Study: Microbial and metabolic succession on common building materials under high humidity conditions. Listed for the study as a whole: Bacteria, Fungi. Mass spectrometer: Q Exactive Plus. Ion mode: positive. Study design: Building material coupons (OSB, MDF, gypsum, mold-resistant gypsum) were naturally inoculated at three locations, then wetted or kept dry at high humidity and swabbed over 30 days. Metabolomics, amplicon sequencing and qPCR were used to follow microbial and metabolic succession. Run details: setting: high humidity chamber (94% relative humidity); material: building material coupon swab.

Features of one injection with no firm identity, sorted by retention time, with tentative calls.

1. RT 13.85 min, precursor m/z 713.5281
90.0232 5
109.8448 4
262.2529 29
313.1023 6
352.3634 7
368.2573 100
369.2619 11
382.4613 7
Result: Ranked ion formulas (unconfirmed): C39H73N2O9+, score 0.10.

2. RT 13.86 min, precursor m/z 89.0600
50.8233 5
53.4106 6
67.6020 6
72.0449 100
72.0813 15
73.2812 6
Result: Ion formula probably C4H9O2+. May be an in-source fragment. Some main peaks are unassigned, so the spectrum may be mixed.

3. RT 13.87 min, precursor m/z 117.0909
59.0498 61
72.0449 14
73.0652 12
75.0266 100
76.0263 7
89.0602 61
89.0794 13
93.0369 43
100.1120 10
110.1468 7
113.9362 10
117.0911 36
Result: Ion formula C6H13O2+; adduct and structure open. May be an in-source fragment.

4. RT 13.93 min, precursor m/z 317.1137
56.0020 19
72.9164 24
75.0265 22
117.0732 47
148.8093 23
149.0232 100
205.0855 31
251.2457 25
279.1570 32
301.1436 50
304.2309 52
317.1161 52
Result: Ion formula probably C16H22KO4+. This scan alone may not settle the call. Some main peaks are unassigned, so the spectrum may be mixed.

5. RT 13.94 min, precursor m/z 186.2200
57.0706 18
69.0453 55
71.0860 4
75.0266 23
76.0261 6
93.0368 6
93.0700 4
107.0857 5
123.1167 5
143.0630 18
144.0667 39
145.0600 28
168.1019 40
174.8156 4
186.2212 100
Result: Ion formula probably C12H28N+. This scan alone may not settle the call. Some main peaks are unassigned, so the spectrum may be mixed.

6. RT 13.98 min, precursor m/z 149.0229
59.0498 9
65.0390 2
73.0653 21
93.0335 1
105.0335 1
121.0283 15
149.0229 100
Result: Ion formula C8H5O3+; adduct and structure open.

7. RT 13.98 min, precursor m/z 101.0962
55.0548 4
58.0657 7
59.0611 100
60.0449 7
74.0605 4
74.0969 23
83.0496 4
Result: Ion formula probably C6H13O+. This scan alone may not settle the call. Some main peaks are unassigned, so the spectrum may be mixed.

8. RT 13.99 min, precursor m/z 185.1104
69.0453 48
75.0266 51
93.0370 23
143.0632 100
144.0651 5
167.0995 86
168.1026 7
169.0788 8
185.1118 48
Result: Precursor loses H2O to 167.0995, C3H6 to 143.0632. Fragments with one fitting formula: 69.0453 C3H5N2+.
